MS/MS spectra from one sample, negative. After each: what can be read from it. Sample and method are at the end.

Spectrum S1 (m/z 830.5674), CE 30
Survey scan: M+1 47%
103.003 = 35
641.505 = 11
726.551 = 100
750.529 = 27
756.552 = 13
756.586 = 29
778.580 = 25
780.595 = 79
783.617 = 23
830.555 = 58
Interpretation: Low-mass fragments fit 103.003 C3H3O4-. No formula scored well. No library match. RT = 1.8 min

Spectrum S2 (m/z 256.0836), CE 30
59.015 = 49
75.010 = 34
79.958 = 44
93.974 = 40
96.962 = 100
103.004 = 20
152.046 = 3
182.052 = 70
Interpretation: Low-mass fragments fit 103.004 C3H3O4-, 75.010 C2H3O3-, 59.015 C2H3O2-. No formula scored well. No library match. The spectrum may be mixed. RT = 1.8 min

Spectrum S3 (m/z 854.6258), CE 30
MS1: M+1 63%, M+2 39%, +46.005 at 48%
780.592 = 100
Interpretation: Ion C48H89NO9P-, likely [M+CH3COO]- of C46H86NO7P; structure open. Likely class: Glycerophospholipids. RT = 1.8 min

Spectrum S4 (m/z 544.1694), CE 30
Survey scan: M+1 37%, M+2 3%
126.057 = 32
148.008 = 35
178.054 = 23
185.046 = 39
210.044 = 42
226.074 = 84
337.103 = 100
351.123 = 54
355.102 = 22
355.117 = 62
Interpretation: Formula candidates: C20H36NO12P2- (96% of fragment height). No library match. RT = 1.9 min

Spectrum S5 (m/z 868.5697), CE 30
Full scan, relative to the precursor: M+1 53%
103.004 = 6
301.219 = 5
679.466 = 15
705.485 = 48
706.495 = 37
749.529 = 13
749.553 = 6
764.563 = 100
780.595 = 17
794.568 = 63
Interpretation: Losses from the precursor: C2H2O3 to 794.568. Best ion formula, uncertain: C45H81F3NO11-. This ion alone may not settle the call. RT = 1.9 min

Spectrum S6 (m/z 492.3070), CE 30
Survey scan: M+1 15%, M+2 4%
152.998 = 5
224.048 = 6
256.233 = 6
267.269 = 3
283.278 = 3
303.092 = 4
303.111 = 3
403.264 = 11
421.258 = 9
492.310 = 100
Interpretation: Best ion formula, uncertain: C24H47NO7P-. This scan alone may not settle the call. RT = 1.9 min

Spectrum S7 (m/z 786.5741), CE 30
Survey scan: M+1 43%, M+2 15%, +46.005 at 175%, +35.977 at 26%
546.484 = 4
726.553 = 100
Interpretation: Losses from the precursor: C2H4O2 to 726.553. Best ion formula, uncertain: C43H80NO11-. RT = 1.9 min

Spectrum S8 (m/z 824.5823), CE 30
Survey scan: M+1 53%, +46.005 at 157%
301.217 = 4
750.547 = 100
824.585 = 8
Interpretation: Tentatively the lipid PC O-36:5 (C44H80NO7P, [M+CH3COO]-). RT = 1.9 min

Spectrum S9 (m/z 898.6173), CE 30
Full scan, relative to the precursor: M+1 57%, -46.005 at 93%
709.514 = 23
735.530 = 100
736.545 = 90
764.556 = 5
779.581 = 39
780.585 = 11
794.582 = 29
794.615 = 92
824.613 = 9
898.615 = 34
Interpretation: Best ion formula, uncertain: C49H89NO11P-. This ion alone may not settle the call. RT = 1.9 min

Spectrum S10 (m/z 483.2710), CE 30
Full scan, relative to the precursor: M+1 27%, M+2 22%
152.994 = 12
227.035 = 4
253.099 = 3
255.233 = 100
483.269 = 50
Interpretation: Peaks explained: 255.233 C16H31O2-, 152.994 C3H6O5P-. Tentatively the lipid LPG 16:0 (C22H45O9P, [M-H]-). RT = 1.9 min

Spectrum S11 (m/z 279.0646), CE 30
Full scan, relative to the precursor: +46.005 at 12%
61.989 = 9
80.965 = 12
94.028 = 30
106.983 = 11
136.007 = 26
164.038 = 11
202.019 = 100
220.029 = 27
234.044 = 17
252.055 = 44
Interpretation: Losses from the precursor: HCN to 252.055, CH3NO to 234.044. Best ion formula, uncertain: C9H15N2O6S-. RT = 1.9 min

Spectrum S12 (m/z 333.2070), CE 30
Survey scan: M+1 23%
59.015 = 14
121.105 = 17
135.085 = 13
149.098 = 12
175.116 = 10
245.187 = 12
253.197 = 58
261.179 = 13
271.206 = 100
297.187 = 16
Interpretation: Losses from the precursor: 2 H2O to 297.187. Assigned ions: 297.187 C20H25O2-, 271.206 C19H27O-, 253.197 C19H25-, 149.098 C10H13O-. Ion C20H29O4-, likely [M-H]- of C20H30O4; structure open. RT = 1.9 min

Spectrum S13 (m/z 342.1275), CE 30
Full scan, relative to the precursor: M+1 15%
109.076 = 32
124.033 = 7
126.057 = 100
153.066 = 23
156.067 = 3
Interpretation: Formula candidates: C14H20N3O7- (100% of fragment height). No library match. RT = 1.9 min

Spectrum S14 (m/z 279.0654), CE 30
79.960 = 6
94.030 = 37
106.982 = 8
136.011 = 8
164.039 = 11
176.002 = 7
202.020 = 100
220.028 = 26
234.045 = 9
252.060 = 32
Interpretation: Main product ions: 220.028 C7H10NO5S-, 94.030 C5H4NO-. Best ion formula, uncertain: C9H15N2O6S-. RT = 2.0 min

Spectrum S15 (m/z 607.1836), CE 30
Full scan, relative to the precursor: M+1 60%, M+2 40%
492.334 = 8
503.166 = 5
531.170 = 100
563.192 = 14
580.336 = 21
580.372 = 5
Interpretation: Losses from the precursor: CO2 to 563.192. No formula scored well. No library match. RT = 2.0 min

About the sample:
Mass spectrometer: ABI Sciex 6600 TripleTOF
Run details: run type: pooled QC; method: HILIC, negative mode; sample source: holobiont; chromatography: HILIC; ACQUITY UPLC BEH Amide (100 x 2.1mm,1.7um); material: Holobiont
Study: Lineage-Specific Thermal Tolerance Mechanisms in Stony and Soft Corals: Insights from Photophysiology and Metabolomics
